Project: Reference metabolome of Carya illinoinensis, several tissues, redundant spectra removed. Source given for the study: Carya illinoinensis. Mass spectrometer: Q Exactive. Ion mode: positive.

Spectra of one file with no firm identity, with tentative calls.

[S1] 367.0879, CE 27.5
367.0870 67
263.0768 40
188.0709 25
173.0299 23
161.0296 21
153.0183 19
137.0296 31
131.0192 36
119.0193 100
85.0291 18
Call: No annotation.

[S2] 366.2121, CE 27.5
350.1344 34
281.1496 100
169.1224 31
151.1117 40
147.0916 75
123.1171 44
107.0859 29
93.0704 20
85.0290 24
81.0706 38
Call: Low-mass fragments fit 169.1224 C10H17O2+, 151.1117 C10H15O+, 147.0916 C9H11N2+, 123.1171 C9H15+, 107.0859 C8H11+, 93.0704 C7H9+.

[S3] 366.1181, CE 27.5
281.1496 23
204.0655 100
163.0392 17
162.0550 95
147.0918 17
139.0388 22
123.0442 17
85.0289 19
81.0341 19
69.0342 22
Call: C17H20NO8+; most likely C17H19NO8 as [M+H]+. No structure assigned.
Assigned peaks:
- 204.0655 C11H10NO3+ loss of C6H10O5
- 163.0392 C9H7O3+
- 162.0550 C9H8NO2+
- 139.0388 C7H7O3+
- 123.0442 C7H7O2+
- 85.0289 C4H5O2+
- 81.0341 C5H5O+
- 69.0342 C4H5O+

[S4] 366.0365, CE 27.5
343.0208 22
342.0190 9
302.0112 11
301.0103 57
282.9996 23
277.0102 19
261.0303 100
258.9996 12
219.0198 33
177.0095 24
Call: Reads as metal adduct ion.

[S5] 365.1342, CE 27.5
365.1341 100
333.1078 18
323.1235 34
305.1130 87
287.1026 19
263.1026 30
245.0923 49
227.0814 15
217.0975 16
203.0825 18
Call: C17H21N2O7+; most likely C17H20N2O7 as [M+H]+. No structure assigned.
Assigned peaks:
- 365.1341 C17H21N2O7+ (precursor)
- 333.1078 C16H17N2O6+ loss of CH4O
- 323.1235 C15H19N2O6+ loss of C2H2O
- 305.1130 C15H17N2O5+ loss of C2H4O2
- 287.1026 C15H15N2O4+ loss of C2H6O3
- 263.1026 C13H15N2O4+ loss of C4H6O3
- 245.0923 C13H13N2O3+ loss of C4H8O4
- 227.0814 C13H11N2O2+ loss of C4H10O5
- 217.0975 C12H13N2O2+ loss of C5H8O5
- 203.0825 C11H11N2O2+ loss of C6H10O5

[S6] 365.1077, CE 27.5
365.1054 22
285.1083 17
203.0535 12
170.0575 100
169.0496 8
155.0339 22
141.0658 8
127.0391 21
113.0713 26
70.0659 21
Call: Low-mass fragments fit 169.0496 C8H9O4+, 155.0339 C7H7O4+, 141.0658 C6H9N2O2+, 127.0391 C6H7O3+, 113.0713 C5H9N2O+.

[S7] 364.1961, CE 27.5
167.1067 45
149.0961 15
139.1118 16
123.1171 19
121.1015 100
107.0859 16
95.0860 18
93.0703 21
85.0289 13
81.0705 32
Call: [M+NH4]+ of C16H26O8; a weak lead is CC(=CCO)CCC=C(C)C(=O)OC1OC(CO)C(O)C(O)C1O or something close to it.
Assigned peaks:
- 167.1067 C10H15O2+ loss of C6H15NO6
- 149.0961 C10H13O+
- 139.1118 C9H15O+
- 123.1171 C9H15+
- 121.1015 C9H13+
- 107.0859 C8H11+
- 95.0860 C7H11+
- 93.0703 C7H9+
- 85.0289 C4H5O2+
- 81.0705 C6H9+

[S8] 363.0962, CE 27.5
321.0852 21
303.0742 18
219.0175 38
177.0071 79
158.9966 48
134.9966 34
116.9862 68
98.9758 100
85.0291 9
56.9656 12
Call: Likely calcium adduct ion: CaC13H23O9+.

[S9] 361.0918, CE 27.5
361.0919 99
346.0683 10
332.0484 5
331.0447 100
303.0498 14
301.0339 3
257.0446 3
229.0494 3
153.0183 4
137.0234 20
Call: [M+H]+ of C18H16O8; a weak lead is 3,7,8-Trimethylgossypetin, COc1cc(O)c2c(=O)c(OC)c(-c3ccc(O)c(O)c3)oc2c1OC or something close to it. Class: Flavonoids.
Assigned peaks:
- 361.0919 C18H17O8+ (precursor)
- 331.0447 C16H11O8+ loss of C2H6
- 303.0498 C15H11O7+ loss of C3H6O
- 153.0183 C7H5O4+
- 137.0234 C7H5O3+
Chance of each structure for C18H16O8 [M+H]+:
- 0.13 3,7,8-Trimethylgossypetin, COc1cc(O)c2c(=O)c(OC)c(-c3ccc(O)c(O)c3)oc2c1OC
- 0.87 other

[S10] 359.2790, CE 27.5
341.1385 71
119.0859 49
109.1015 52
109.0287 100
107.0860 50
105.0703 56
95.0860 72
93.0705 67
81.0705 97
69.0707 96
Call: C20H39O5+; most likely C20H38O5 as [M+H]+. No structure assigned.
Assigned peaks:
- 119.0859 C9H11+
- 109.1015 C8H13+
- 109.0287 C6H5O2+
- 107.0860 C8H11+
- 105.0703 C8H9+
- 95.0860 C7H11+
- 93.0705 C7H9+
- 81.0705 C6H9+
- 69.0707 C5H9+

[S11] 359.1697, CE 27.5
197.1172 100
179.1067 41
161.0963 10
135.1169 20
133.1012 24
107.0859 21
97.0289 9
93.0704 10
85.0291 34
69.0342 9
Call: [M+H]+ of C17H26O8; a weak lead is CC1(C)CC(OC2OC(CO)C(O)C(O)C2O)CC2(C)OC(=O)C=C12 or something close to it. Class: Organooxygen compounds.
Assigned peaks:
- 197.1172 C11H17O3+ loss of C6H10O5
- 179.1067 C11H15O2+ loss of C6H12O6
- 161.0963 C11H13O+ loss of C6H14O7
- 135.1169 C10H15+
- 133.1012 C10H13+
- 107.0859 C8H11+
- 97.0289 C5H5O2+
- 93.0704 C7H9+
- 85.0291 C4H5O2+
- 69.0342 C4H5O+
Chance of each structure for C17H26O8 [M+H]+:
- 0.60 CC1(C)CC(OC2OC(CO)C(O)C(O)C2O)CC2(C)OC(=O)C=C12
- 0.40 other

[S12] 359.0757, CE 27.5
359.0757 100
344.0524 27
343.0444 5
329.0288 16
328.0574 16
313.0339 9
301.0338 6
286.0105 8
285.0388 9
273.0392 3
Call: [M+H]+ of C18H14O8; a weak lead is COc1cc2c(=O)oc3c(OC)c(OC)cc4c(=O)oc(c1OC)c2c34 or something close to it.
Assigned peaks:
- 359.0757 C18H15O8+ (precursor)
- 344.0524 C17H12O8+•
- 343.0444 C17H11O8+ loss of CH4
- 329.0288 C16H9O8+ loss of C2H6
- 328.0574 C17H12O7+•
- 313.0339 C16H9O7+ loss of C2H6O
- 301.0338 C15H9O7+ loss of C3H6O
- 285.0388 C15H9O6+ loss of C3H6O2
- 273.0392 C14H9O6+ loss of C4H6O2
Chance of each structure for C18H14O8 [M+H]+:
- 0.14 COc1cc2c(=O)oc3c(OC)c(OC)cc4c(=O)oc(c1OC)c2c34
- 0.86 other

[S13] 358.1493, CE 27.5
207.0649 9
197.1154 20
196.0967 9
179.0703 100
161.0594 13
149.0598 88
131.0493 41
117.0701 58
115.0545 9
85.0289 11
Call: C16H24NO8+; most likely C16H20O8 as [M+NH4]+. No structure assigned.
Assigned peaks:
- 207.0649 C11H11O4+ loss of C5H13NO4
- 196.0967 C10H14NO3+ loss of C6H10O5
- 179.0703 C10H11O3+ loss of C6H13NO5
- 161.0594 C10H9O2+ loss of C6H15NO6
- 149.0598 C9H9O2+
- 131.0493 C9H7O+
- 117.0701 C9H9+
- 115.0545 C9H7+
- 85.0289 C4H5O2+

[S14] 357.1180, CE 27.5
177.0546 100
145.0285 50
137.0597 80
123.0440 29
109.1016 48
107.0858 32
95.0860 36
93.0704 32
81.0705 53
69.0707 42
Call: Losses from the precursor: C6H12O6 to 177.0546. Low-mass fragments fit 123.0440 C7H7O2+, 109.1016 C8H13+, 107.0858 C8H11+, 95.0860 C7H11+, 93.0704 C7H9+.

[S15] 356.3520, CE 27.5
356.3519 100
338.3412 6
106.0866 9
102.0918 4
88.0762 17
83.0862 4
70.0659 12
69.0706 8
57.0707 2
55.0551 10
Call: [M+H]+ of C22H45NO2; probably n-oleyldiethanolamine, CCCCCCCCC=CCCCCCCCCN(CCO)CCO or a near isomer.
Assigned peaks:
- 356.3519 C22H46NO2+ (precursor)
- 338.3412 C22H44NO+ loss of H2O
- 106.0866 C4H12NO2+
- 102.0918 C5H12NO+
- 88.0762 C4H10NO+
- 83.0862 C6H11+
- 70.0659 C4H8N+
- 69.0706 C5H9+
- 57.0707 C4H9+
- 55.0551 C4H7+
Chance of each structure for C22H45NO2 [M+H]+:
- 0.72 n-oleyldiethanolamine, CCCCCCCCC=CCCCCCCCCN(CCO)CCO
- 0.28 other

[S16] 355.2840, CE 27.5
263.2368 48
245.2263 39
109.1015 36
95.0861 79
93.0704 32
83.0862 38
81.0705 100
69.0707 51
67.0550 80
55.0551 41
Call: C21H39O4+; most likely C21H38O4 as [M+H]+. No structure assigned.
Assigned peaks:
- 263.2368 C18H31O+ loss of C3H8O3
- 245.2263 C18H29+ loss of C3H10O4
- 109.1015 C8H13+
- 95.0861 C7H11+
- 93.0704 C7H9+
- 83.0862 C6H11+
- 81.0705 C6H9+
- 69.0707 C5H9+
- 67.0550 C5H7+
- 55.0551 C4H7+

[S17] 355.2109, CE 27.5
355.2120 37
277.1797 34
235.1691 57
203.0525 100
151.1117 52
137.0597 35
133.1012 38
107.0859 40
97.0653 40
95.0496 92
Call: Low-mass fragments fit 151.1117 C10H15O+, 133.1012 C10H13+, 107.0859 C8H11+, 97.0653 C6H9O+, 95.0496 C6H7O+.

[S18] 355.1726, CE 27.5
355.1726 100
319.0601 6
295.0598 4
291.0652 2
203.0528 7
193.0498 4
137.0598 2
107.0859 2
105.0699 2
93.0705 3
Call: Best ion formula, uncertain: C16H28NaO7+.
Assigned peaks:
- 355.1726 C16H28NaO7+ (precursor)
- 203.0528 C6H12NaO6+ loss of C10H16O
- 193.0498 C10H9O4+ loss of C6H19NaO3
- 137.0598 C8H9O2+
- 107.0859 C8H11+
- 105.0699 C8H9+
- 93.0705 C7H9+

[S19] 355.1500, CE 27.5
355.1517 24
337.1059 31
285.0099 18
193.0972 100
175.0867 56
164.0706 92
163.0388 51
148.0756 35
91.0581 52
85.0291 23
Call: Losses from the precursor: C6H10O5 to 193.0972, C6H12O6 to 175.0867. Low-mass fragments fit 148.0756 C9H10NO+. Tentative formulas, best first: C16H23N2O7+, score 0.48.

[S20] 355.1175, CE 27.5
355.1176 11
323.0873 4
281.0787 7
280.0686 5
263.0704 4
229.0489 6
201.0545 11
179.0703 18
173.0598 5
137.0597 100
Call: C20H19O6+; most likely C20H18O6 as [M+H]+. No structure assigned.
Assigned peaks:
- 355.1176 C20H19O6+ (precursor)
- 229.0489 C13H9O4+ loss of C7H10O2
- 201.0545 C12H9O3+ loss of C8H10O3
- 179.0703 C10H11O3+ loss of C10H8O3
- 173.0598 C11H9O2+ loss of C9H10O4
- 137.0597 C8H9O2+

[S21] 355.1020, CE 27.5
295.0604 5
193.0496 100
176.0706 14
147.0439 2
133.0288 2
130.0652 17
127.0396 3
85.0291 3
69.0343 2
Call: [M+H]+ of C16H18O9; a weak lead is Scopolin, COc1cc2ccc(=O)oc2cc1OC1OC(CO)C(O)C(O)C1O or something close to it.
Assigned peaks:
- 193.0496 C10H9O4+ loss of C6H10O5
Chance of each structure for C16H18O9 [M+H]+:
- 0.60 Scopolin, COc1cc2ccc(=O)oc2cc1OC1OC(CO)C(O)C(O)C1O
- 0.05 Magnolioside, COc1cc2oc(=O)ccc2cc1OC1OC(CO)C(O)C(O)C1O
- 0.35 other

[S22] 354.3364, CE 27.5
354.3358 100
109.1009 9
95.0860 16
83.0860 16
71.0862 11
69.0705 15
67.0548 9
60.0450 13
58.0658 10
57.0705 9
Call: C22H44NO2+; most likely C22H43NO2 as [M+H]+. No structure assigned.
Assigned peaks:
- 354.3358 C22H44NO2+ (precursor)
- 109.1009 C8H13+
- 95.0860 C7H11+
- 83.0860 C6H11+
- 71.0862 C5H11+
- 69.0705 C5H9+
- 67.0548 C5H7+
- 60.0450 C2H6NO+
- 58.0658 C3H8N+
- 57.0705 C4H9+

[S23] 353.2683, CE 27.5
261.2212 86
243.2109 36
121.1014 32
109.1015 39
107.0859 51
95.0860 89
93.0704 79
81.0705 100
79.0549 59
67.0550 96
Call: A weak lead: MG 18:3, C21H36O4, [M+H]+.
Assigned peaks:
- 261.2212 C18H29O+ loss of C3H8O3
- 243.2109 C18H27+ loss of C3H10O4
- 121.1014 C9H13+
- 109.1015 C8H13+
- 107.0859 C8H11+
- 95.0860 C7H11+
- 93.0704 C7H9+
- 81.0705 C6H9+
- 79.0549 C6H7+
- 67.0550 C5H7+

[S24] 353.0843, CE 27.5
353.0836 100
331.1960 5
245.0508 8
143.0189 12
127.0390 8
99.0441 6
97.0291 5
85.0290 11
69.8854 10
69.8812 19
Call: Low-mass fragments fit 127.0390 C6H7O3+, 99.0441 C5H7O2+, 85.0290 C4H5O2+.

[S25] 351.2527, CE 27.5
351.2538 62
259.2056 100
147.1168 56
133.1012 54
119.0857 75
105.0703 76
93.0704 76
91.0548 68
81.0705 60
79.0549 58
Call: A weak lead: MG 18:4, C21H34O4, [M+H]+.
Assigned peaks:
- 351.2538 C21H35O4+ (precursor)
- 259.2056 C18H27O+ loss of C3H8O3
- 147.1168 C11H15+
- 133.1012 C10H13+
- 119.0857 C9H11+
- 105.0703 C8H9+
- 93.0704 C7H9+
- 91.0548 C7H7+
- 81.0705 C6H9+
- 79.0549 C6H7+

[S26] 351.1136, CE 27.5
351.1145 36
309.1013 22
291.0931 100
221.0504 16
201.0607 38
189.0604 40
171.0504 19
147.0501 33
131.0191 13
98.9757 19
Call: Losses from the precursor: C2H4O2 to 291.0931, C6H10O5 to 189.0604, C6H12O6 to 171.0504.

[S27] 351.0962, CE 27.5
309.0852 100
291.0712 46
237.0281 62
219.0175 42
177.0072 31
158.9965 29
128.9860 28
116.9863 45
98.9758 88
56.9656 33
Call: Likely calcium adduct ion: CaC12H23O9+.

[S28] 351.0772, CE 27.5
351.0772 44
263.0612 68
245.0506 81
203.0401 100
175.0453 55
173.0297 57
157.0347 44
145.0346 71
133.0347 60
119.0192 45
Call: Losses from the precursor: C6H8O6 to 175.0453.

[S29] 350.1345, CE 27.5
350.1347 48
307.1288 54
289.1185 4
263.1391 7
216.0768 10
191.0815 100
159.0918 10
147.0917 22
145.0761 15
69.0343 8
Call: C16H20N3O6+; most likely C16H19N3O6 as [M+H]+. No structure assigned.
Assigned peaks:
- 350.1347 C16H20N3O6+ (precursor)
- 307.1288 C15H19N2O5+ loss of HNCO
- 263.1391 C14H19N2O3+ loss of C2HNO3
- 216.0768 C11H10N3O2+ loss of C5H10O4
- 191.0815 C10H11N2O2+ loss of C6H9NO4
- 159.0918 C10H11N2+ loss of C6H9NO6
- 147.0917 C9H11N2+
- 145.0761 C9H9N2+
- 69.0343 C4H5O+

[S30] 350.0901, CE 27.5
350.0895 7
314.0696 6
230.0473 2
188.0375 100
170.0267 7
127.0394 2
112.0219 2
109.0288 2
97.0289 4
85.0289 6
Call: C13H20NO8S+; most likely C13H19NO8S as [M+H]+. No structure assigned.
Assigned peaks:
- 350.0895 C13H20NO8S+ (precursor)
- 314.0696 C13H16NO6S+ loss of 2 H2O
- 188.0375 C7H10NO3S+ loss of C6H10O5
- 170.0267 C7H8NO2S+ loss of C6H12O6
- 97.0289 C5H5O2+
- 85.0289 C4H5O2+

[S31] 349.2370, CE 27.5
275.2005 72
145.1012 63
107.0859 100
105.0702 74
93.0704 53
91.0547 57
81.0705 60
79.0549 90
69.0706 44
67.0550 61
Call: A weak lead: MG 18:4;O, C21H34O5, [M+H-H2O]+.
Assigned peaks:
- 275.2005 C18H27O2+ loss of C3H6O2
- 145.1012 C11H13+
- 107.0859 C8H11+
- 105.0702 C8H9+
- 93.0704 C7H9+
- 91.0547 C7H7+
- 81.0705 C6H9+
- 79.0549 C6H7+
- 69.0706 C5H9+
- 67.0550 C5H7+

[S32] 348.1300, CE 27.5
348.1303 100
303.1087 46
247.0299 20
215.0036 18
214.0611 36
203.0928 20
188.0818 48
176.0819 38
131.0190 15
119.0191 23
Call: Best ion formula, uncertain: C15H18N5O5+.
Assigned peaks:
- 348.1303 C15H18N5O5+ (precursor)
- 303.1087 C14H15N4O4+ loss of CH3NO
- 214.0611 C11H8N3O2+ loss of C4H10N2O3
- 203.0928 C10H11N4O+ loss of C5H7NO4
- 188.0818 C10H10N3O+ loss of C5H8N2O4
- 176.0819 C9H10N3O+ loss of C6H8N2O4

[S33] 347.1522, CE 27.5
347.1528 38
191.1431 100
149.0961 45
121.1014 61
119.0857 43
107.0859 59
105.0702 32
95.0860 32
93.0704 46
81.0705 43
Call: Tentative formulas, best first: C16H27O6S+, score 0.65. The first would be C16H26O6S as [M+H]+. Under C16H27O6S+: fragments: 191.1431 C13H19O+, 149.0961 C10H13O+, 121.1014 C9H13+, 119.0857 C9H11+, 107.0859 C8H11+, 105.0702 C8H9+, 95.0860 C7H11+, 93.0704 C7H9+, 81.0705 C6H9+.

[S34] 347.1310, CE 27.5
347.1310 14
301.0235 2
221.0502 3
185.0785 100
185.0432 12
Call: Best ion formula, uncertain: C13H24NaO9+.
Assigned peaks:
- 347.1310 C13H24NaO9+ (precursor)
- 185.0785 C7H14NaO4+ loss of C6H10O5
- 185.0432 C6H10NaO5+ loss of C7H14O4
